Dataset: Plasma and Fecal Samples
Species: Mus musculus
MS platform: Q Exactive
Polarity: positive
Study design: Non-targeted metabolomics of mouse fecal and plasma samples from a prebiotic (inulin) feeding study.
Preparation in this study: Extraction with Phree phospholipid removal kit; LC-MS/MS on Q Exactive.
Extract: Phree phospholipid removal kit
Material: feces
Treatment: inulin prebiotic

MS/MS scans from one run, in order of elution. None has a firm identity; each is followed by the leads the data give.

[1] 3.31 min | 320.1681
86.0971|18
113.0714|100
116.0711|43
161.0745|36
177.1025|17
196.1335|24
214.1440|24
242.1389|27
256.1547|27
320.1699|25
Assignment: By mass alone: 116.0711 C5H10NO2+, 113.0714 C5H9N2O+, 86.0971 C5H12N+. Often a marker: 86.0971 (leucine or isoleucine immonium); isomers are possible.

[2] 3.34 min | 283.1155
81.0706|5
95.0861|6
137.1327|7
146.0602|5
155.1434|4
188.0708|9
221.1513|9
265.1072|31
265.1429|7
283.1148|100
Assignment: Ion formula probably C12H20NaO6+.

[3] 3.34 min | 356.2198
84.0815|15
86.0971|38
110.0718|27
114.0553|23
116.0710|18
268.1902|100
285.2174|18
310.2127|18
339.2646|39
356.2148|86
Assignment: By mass alone: 116.0710 C5H10NO2+, 114.0553 C5H8NO2+, 110.0718 C5H8N3+, 86.0971 C5H12N+, 84.0815 C5H10N+. Often a marker: 110.0718 (histidine immonium), 86.0971 (leucine or isoleucine immonium); isomers are possible.

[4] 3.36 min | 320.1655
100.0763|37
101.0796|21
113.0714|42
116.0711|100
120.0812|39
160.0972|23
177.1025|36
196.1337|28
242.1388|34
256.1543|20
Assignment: Ion formula probably C13H26N3O4S+. This scan alone may not settle the call.
Assigned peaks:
100.0763 C5H10NO+
113.0714 C5H9N2O+
116.0711 C5H10NO2+
120.0812 C8H10N+
160.0972 C7H14NO3+
177.1025 C10H13N2O+
196.1337 C11H18NO2+
242.1388 C12H20NO4+ (CH6N2S lost)
256.1543 C13H22NO4+ (H4N2S lost)

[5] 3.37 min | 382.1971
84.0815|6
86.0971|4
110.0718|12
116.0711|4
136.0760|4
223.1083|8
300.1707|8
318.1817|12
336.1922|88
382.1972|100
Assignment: Mass differences fit CH2O2 to 336.1922, CH2O2 + H2O to 318.1817. Tentative formulas, best first: C18H28N3O6+ 0.88. If right, neutral C18H27N3O6, [M+H]+. Assuming C18H28N3O6+: fragments: 336.1922 C17H26N3O4+, 318.1817 C17H24N3O3+, 300.1707 C17H22N3O2+, 223.1083 C11H15N2O3+, 136.0760 C8H10NO+, 116.0711 C5H10NO2+, 110.0718 C5H8N3+, 86.0971 C5H12N+, 84.0815 C5H10N+. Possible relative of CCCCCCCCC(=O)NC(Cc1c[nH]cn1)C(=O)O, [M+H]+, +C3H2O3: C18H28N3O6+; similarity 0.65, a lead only.

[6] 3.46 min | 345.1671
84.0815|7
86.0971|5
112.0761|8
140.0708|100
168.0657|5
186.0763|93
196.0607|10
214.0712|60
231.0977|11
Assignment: Tentative formulas, best first: C15H25N2O7+ 0.54. If right, neutral C15H24N2O7, [M+H]+. Assuming C15H25N2O7+: assigned ions: 231.0977 C9H15N2O5+, 214.0712 C9H12NO5+, 196.0607 C9H10NO4+, 186.0763 C8H12NO4+, 168.0657 C8H10NO3+, 140.0708 C7H10NO2+, 112.0761 C6H10NO+, 86.0971 C5H12N+, 84.0815 C5H10N+.

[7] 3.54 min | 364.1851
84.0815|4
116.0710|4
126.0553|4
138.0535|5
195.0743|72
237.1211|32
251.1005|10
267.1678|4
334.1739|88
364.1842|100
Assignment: Ion formula probably C16H27N3NaO5+.
Assigned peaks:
84.0815 C5H10N+
116.0710 C5H10NO2+
126.0553 C6H8NO2+
138.0535 C5H9NNaO2+
195.0743 C7H12N2NaO3+
237.1211 C10H18N2NaO3+
251.1005 C10H16N2NaO4+
267.1678 C12H24N2NaO3+ (C4H3NO2 lost)
334.1739 C15H25N3NaO4+ (CH2O lost)
364.1842 C16H27N3NaO5+ precursor

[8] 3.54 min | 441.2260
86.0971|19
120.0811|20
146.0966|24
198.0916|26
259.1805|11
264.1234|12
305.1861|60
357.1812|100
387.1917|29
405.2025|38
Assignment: C21H33N2O8+; most likely C21H32N2O8 as [M+H]+. No structure assigned. Class: Carboxylic acids and derivatives.
Assigned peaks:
86.0971 C5H12N+
120.0811 C8H10N+
146.0966 C10H12N+
198.0916 C13H12NO+
259.1805 C16H23N2O+
264.1234 C14H18NO4+
305.1861 C17H25N2O3+
357.1812 C20H25N2O4+ (CH8O4 lost)
387.1917 C21H27N2O5+ (3 H2O lost)
405.2025 C21H29N2O6+ (2 H2O lost)

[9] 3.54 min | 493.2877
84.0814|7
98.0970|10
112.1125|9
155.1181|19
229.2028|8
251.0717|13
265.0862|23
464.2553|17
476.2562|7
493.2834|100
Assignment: By mass alone: 155.1181 C8H15N2O+, 112.1125 C7H14N+, 98.0970 C6H12N+, 84.0814 C5H10N+. Often a marker: 84.0814 (lysine or pipecolate immonium); isomers are possible.

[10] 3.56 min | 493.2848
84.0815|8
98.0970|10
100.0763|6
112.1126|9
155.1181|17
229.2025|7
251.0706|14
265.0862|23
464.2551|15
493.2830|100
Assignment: By mass alone: 155.1181 C8H15N2O+, 112.1126 C7H14N+, 100.0763 C5H10NO+, 98.0970 C6H12N+, 84.0815 C5H10N+. Often a marker: 84.0815 (lysine or pipecolate immonium); isomers are possible.

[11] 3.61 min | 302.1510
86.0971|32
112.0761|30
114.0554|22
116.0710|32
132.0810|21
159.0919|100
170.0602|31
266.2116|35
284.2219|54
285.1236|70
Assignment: Likely trp-pro, NC(Cc1c[nH]c2ccccc12)C(=O)N1CCCC1C(=O)O or a close isomer (C16H19N3O3, [M+H]+). Class: Carboxylic acids and derivatives.
Chance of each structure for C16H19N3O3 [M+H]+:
trp-pro, NC(Cc1c[nH]c2ccccc12)C(=O)N1CCCC1C(=O)O, p=0.72
not listed, p=0.28
Assigned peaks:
86.0971 C5H12N+
112.0761 C6H10NO+
114.0554 C5H8NO2+
116.0710 C5H10NO2+
132.0810 C9H10N+
159.0919 C10H11N2+
170.0602 C11H8NO+
285.1236 C16H17N2O3+ (NH3 lost)

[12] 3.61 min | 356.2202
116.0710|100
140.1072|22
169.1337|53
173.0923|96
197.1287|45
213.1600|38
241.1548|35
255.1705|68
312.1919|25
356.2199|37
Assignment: Ion formula probably C17H30N3O5+.
Assigned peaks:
116.0710 C5H10NO2+
140.1072 C8H14NO+
169.1337 C9H17N2O+
173.0923 C7H13N2O3+
197.1287 C10H17N2O2+
213.1600 C11H21N2O2+
241.1548 C12H21N2O3+
255.1705 C13H23N2O3+
312.1919 C15H26N3O4+ (C2H4O lost)
356.2199 C17H30N3O5+ precursor

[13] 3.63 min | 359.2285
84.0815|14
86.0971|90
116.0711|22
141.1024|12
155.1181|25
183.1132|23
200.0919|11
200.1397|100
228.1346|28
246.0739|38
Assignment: By mass alone: 155.1181 C8H15N2O+, 141.1024 C7H13N2O+, 116.0711 C5H10NO2+, 86.0971 C5H12N+, 84.0815 C5H10N+. Often a marker: 86.0971 (leucine or isoleucine immonium); isomers are possible.

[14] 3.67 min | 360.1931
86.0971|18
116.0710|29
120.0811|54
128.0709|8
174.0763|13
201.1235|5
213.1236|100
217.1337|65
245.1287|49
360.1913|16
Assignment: Likely Phe-Pro-Pro, NC(Cc1ccccc1)C(=O)N1CCCC1C(=O)N1CCCC1C(=O)O or a close isomer (C19H25N3O4, [M+H]+). Class: Polypeptides.
Chance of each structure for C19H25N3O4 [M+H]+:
Phe-Pro-Pro, NC(Cc1ccccc1)C(=O)N1CCCC1C(=O)N1CCCC1C(=O)O, p=0.76
not listed, p=0.24
Assigned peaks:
86.0971 C5H12N+
116.0710 C5H10NO2+
120.0811 C8H10N+
128.0709 C6H10NO2+
174.0763 C7H12NO4+
201.1235 C9H17N2O3+
213.1236 C10H17N2O3+
217.1337 C13H17N2O+
245.1287 C14H17N2O2+
360.1913 C19H26N3O4+ precursor

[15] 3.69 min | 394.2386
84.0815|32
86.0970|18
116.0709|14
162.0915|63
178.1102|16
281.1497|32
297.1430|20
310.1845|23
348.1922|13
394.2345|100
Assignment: By mass alone: 116.0709 C5H10NO2+, 86.0970 C5H12N+, 84.0815 C5H10N+. Often a marker: 86.0970 (leucine or isoleucine immonium), 84.0815 (lysine or pipecolate immonium); isomers are possible.
